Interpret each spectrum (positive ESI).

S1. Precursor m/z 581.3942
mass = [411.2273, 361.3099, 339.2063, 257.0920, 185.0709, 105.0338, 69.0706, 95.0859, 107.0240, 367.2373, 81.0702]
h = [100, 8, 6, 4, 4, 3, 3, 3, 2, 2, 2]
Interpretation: Tentative formulas, best first: C35H53N2O5+ 0.48. Collision energy 27.5.

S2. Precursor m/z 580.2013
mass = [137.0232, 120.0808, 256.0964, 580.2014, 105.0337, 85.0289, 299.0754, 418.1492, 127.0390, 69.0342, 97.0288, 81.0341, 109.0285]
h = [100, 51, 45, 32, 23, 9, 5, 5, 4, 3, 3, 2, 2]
assignment = ["C7H5O3+", "", "C15H14NO3+", "C27H34NO13+ (precursor)", "C7H5O+", "C4H5O2+", "C13H15O8+", "C21H24NO8+ (loss of C6H10O5)", "", "", "", "", ""]
Interpretation: Tentative composition C27H34NO13+. Confidence 0.70. Collision energy 27.5.

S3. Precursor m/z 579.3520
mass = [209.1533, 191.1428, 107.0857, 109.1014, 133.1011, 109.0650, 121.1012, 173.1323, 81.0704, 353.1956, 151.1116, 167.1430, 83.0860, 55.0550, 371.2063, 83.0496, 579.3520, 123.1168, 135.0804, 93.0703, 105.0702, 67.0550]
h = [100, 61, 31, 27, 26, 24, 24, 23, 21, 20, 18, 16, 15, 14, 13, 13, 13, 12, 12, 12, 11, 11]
assignment = ["C13H21O2+", "C13H19O+", "C8H11+", "C8H13+", "C10H13+", "C7H9O+", "C9H13+", "C13H17+", "C6H9+", "C19H29O6+", "C10H15O+", "C11H19O+", "C6H11+", "C4H7+", "C19H31O7+", "C5H7O+", "C32H51O9+ (precursor)", "C9H15+", "C9H11O+", "C7H9+", "C8H9+", "C5H7+"]
Interpretation: Tentative composition C32H51O9+. Confidence 0.78. Collision energy 27.5.

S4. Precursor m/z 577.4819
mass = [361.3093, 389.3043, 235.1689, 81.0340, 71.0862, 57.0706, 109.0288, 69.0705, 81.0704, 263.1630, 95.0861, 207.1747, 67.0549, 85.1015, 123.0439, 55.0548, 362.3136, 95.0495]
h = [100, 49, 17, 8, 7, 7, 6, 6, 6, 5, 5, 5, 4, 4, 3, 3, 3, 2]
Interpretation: Tentative formulas, best first: C36H65O5+ 0.88. If C36H65O5+: assigned ions: 389.3043 C25H41O3+, 361.3093 C24H41O2+, 235.1689 C15H23O2+, 207.1747 C14H23O+, 109.0288 C6H5O2+, 95.0861 C7H11+, 81.0704 C6H9+, 81.0340 C5H5O+, 71.0862 C5H11+, 69.0705 C5H9+, 67.0549 C5H7+, 57.0706 C4H9+. Collision energy 27.5.

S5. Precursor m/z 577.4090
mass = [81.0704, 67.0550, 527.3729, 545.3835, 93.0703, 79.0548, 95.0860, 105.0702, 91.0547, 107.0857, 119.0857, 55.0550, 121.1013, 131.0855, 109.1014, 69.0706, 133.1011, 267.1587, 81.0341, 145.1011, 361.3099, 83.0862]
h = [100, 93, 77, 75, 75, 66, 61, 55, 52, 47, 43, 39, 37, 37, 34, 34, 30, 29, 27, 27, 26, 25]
assignment = ["C6H9+", "C5H7+", "C33H51O5+ (loss of CH6O2)", "C33H53O6+ (loss of CH4O)", "C7H9+", "C6H7+", "C7H11+", "C8H9+", "C7H7+", "C8H11+", "C9H11+", "C4H7+", "C9H13+", "C10H11+", "C8H13+", "C5H9+", "C10H13+", "C15H23O4+", "C5H5O+", "C11H13+", "C24H41O2+", "C6H11+"]
Interpretation: Likely formula C34H56O7 ([M+H]+, ion C34H57O7+). Confidence 0.76. Collision energy 27.5.

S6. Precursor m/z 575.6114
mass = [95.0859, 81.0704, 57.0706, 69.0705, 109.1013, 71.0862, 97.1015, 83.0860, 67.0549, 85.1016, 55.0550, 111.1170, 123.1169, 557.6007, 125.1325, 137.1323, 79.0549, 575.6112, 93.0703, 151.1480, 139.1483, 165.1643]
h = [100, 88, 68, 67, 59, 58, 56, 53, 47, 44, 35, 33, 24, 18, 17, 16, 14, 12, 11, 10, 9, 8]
assignment = ["C7H11+", "C6H9+", "C4H9+", "C5H9+", "C8H13+", "C5H11+", "C7H13+", "C6H11+", "C5H7+", "C6H13+", "C4H7+", "C8H15+", "C9H15+", "C40H77+ (loss of H2O)", "C9H17+", "C10H17+", "C6H7+", "C40H79O+ (precursor)", "C7H9+", "C11H19+", "C10H19+", "C12H21+"]
Interpretation: Tentative composition C40H79O+. Confidence 0.81. Collision energy 27.5.

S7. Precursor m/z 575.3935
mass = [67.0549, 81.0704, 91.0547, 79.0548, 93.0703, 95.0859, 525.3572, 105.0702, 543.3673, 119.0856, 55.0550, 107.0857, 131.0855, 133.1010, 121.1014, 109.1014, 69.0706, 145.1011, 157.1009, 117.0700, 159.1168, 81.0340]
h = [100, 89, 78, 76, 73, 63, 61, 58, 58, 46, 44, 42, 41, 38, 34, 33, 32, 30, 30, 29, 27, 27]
assignment = ["C5H7+", "C6H9+", "C7H7+", "C6H7+", "C7H9+", "C7H11+", "C33H49O5+ (loss of CH6O2)", "C8H9+", "C33H51O6+ (loss of CH4O)", "C9H11+", "C4H7+", "C8H11+", "C10H11+", "C10H13+", "C9H13+", "C8H13+", "C5H9+", "C11H13+", "C12H13+", "C9H9+", "C12H15+", "C5H5O+"]
Interpretation: Likely formula C34H54O7 ([M+H]+, ion C34H55O7+). Confidence 0.76. Collision energy 27.5.

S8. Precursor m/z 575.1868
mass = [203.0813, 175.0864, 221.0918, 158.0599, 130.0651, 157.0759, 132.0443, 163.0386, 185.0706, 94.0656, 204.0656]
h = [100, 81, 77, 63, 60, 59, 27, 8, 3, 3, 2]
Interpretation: Small ions: 157.0759 C10H9N2+, 130.0651 C9H8N+. Tentative formulas, best first: C27H31N2O12+ 0.45. Collision energy 27.5.

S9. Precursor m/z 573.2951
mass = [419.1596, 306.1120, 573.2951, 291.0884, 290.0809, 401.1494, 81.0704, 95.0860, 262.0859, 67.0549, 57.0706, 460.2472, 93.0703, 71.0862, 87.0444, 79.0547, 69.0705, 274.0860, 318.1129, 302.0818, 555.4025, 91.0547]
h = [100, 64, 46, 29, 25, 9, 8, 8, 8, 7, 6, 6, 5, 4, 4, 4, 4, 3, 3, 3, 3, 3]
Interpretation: Small ions: 95.0860 C7H11+, 81.0704 C6H9+, 67.0549 C5H7+. Tentative formulas, best first: C34H41N2O6+ 0.21. Collision energy 27.5.

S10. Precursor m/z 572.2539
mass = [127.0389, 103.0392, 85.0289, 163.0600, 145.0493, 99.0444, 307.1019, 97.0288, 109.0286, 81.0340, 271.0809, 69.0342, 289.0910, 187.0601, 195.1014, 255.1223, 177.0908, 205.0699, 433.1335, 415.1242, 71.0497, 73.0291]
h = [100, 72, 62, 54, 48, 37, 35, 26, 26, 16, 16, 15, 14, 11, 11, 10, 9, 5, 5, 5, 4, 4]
assignment = ["C6H7O3+", "C4H7O3+", "C4H5O2+", "C6H11O5+", "C6H9O4+", "C5H7O2+", "C12H19O9+", "C5H5O2+", "C6H5O2+", "C5H5O+", "C12H15O7+", "C4H5O+", "C12H17O8+", "C8H11O5+", "C11H15O3+", "C13H19O5+", "C11H13O2+", "C8H13O6+", "", "", "C4H7O+", "C3H5O2+"]
Interpretation: Tentative composition C23H42NO15+. Confidence 0.83. Collision energy 27.5.

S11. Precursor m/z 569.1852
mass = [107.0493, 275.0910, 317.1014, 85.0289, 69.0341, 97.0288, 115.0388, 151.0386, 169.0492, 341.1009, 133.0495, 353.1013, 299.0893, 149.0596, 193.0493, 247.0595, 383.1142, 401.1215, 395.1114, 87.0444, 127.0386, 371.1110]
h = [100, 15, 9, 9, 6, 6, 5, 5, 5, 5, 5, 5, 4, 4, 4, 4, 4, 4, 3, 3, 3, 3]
assignment = ["C7H7O+", "C15H15O5+", "C17H17O6+", "C4H5O2+", "C4H5O+", "C5H5O2+", "C5H7O3+", "C8H7O3+", "C8H9O4+", "", "C5H9O4+", "", "", "C9H9O2+", "C10H9O4+", "", "", "", "", "", "", ""]
Interpretation: [M+H]+ of C26H32O14; a weak lead is O=C(CCc1ccc(O)cc1)c1c(O)cc(O)cc1OC1OC(CO)C(O)C(O)C1OC1OCC(O)C(O)C1O or something close to it. Confidence 0.51. Collision energy 27.5.

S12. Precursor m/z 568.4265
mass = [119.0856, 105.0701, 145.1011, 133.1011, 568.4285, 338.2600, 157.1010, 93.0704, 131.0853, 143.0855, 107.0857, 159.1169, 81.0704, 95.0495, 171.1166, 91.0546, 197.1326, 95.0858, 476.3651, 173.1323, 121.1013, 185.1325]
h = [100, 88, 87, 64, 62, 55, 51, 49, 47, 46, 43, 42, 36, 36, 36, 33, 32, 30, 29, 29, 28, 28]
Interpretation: Small ions: 173.1323 C13H17+, 171.1166 C13H15+, 159.1169 C12H15+, 157.1010 C12H13+, 145.1011 C11H13+, 143.0855 C11H11+, 133.1011 C10H13+, 131.0853 C10H11+, 121.1013 C9H13+, 119.0856 C9H11+, 107.0857 C8H11+, 105.0701 C8H9+, 95.0858 C7H11+, 95.0495 C6H7O+, 93.0704 C7H9+, 91.0546 C7H7+, 81.0704 C6H9+. Tentative formulas, best first: C36H59NO2P+ 0.12. Collision energy 27.5.

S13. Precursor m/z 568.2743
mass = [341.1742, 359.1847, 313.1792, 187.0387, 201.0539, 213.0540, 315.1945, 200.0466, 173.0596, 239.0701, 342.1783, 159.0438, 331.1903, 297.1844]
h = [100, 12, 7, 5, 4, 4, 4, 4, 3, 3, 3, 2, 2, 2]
assignment = ["C21H25O4+", "C21H27O5+", "C20H25O3+", "C11H7O3+", "C12H9O3+", "C13H9O3+", "", "", "", "", "", "", "", ""]
Interpretation: Likely formula C28H38O11 ([M+NH4]+, ion C28H42NO11+). Confidence 0.82. Collision energy 27.5.

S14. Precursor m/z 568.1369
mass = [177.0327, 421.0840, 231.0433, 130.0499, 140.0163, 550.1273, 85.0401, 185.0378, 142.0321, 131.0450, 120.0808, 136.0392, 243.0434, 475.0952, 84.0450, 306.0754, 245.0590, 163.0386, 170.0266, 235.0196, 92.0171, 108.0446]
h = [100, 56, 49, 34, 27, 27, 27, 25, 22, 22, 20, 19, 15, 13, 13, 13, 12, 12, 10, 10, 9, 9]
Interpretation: Neutral losses: H2O to 550.1273. Small ions: 130.0499 C5H8NO3+, 120.0808 C8H10N+, 108.0446 C6H6NO+, 85.0401 C3H5N2O+, 84.0450 C4H6NO+. Tentative formulas, best first: C27H26N3O9S+ 0.20. Collision energy 27.5.

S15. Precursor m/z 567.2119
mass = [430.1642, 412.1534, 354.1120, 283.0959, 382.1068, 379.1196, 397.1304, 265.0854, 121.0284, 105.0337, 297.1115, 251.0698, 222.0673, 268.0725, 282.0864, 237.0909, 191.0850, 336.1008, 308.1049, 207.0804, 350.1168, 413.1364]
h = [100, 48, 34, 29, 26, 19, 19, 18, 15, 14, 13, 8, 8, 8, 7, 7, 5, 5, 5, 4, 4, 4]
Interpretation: Tentative formulas, best first: C33H31N2O7+ 0.27. Collision energy 27.5.

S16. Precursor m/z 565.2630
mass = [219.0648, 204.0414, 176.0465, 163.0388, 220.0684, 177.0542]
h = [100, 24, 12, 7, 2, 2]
assignment = ["C12H11O4+", "C11H8O4+•", "C10H8O3+•", "C9H7O3+", "", ""]
Interpretation: Tentative composition C29H41O11+. Confidence 0.81. Collision energy 27.5.

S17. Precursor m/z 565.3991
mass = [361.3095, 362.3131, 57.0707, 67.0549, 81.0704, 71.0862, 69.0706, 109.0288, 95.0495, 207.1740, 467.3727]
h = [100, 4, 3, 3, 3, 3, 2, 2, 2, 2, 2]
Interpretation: Tentative formulas, best first: C35H53N2O4+ 0.45. Collision energy 27.5.

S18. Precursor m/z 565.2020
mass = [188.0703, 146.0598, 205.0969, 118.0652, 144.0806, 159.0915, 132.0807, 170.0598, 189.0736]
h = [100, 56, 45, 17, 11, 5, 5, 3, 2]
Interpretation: Small ions: 159.0915 C10H11N2+, 144.0806 C10H10N+, 118.0652 C8H8N+. Tentative formulas, best first: C26H33N2O12+ 0.48. Collision energy 27.5.

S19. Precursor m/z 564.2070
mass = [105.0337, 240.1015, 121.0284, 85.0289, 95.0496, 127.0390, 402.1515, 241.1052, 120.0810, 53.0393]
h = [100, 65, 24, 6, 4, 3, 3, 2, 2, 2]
assignment = ["C7H5O+", "C15H14NO2+", "C7H5O2+", "C4H5O2+", "", "", "", "", "", ""]
Interpretation: Tentative composition C27H34NO12+. Confidence 0.80. Collision energy 27.5.

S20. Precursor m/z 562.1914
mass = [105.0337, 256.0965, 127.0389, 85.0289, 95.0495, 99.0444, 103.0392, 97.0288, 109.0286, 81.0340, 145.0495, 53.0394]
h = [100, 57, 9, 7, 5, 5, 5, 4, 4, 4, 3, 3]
assignment = ["C7H5O+", "C15H14NO3+", "C6H7O3+", "C4H5O2+", "C6H7O+", "C5H7O2+", "C4H7O3+", "C5H5O2+", "", "", "", ""]
Interpretation: Tentative composition C27H32NO12+. Confidence 0.90. Collision energy 27.5.

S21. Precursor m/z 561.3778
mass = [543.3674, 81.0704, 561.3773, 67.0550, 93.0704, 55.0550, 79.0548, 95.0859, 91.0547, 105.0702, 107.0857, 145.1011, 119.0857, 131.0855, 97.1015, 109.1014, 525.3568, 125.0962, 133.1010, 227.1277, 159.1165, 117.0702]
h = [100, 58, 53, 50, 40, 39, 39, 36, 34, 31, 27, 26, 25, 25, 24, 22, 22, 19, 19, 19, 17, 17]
assignment = ["C33H51O6+ (loss of H2O)", "C6H9+", "C33H53O7+ (precursor)", "C5H7+", "C7H9+", "C4H7+", "C6H7+", "C7H11+", "C7H7+", "C8H9+", "C8H11+", "C11H13+", "C9H11+", "C10H11+", "C7H13+", "C8H13+", "C33H49O5+ (loss of 2 H2O)", "C8H13O+", "C10H13+", "C12H19O4+", "C12H15+", "C9H9+"]
Interpretation: Likely formula C33H52O7 ([M+H]+, ion C33H53O7+). Confidence 0.75. Collision energy 27.5.

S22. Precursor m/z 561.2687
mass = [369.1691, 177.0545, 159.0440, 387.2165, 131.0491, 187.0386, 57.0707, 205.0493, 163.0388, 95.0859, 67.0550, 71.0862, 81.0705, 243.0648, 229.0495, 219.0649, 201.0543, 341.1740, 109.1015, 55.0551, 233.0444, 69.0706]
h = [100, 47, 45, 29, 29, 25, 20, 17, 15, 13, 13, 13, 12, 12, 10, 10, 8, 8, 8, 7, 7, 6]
assignment = ["C22H25O5+ (loss of C8H16O5)", "C10H9O3+", "C10H7O2+", "C23H31O5+ (loss of C7H10O5)", "C9H7O+", "C11H7O3+", "C4H9+", "C11H9O4+", "C9H7O3+", "C7H11+", "C5H7+", "C5H11+", "C6H9+", "C14H11O4+", "C13H9O4+", "C12H11O4+", "C12H9O3+", "C21H25O4+", "C8H13+", "C4H7+", "C12H9O5+", "C5H9+"]
Interpretation: Tentative composition C30H41O10+. Confidence 0.83. Collision energy 27.5.

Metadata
Study organism: Houttuynia cordata
MS platform: Q Exactive
Data set: Reference metabolome of Houttuynia cordata, several tissues, redundant spectra removed
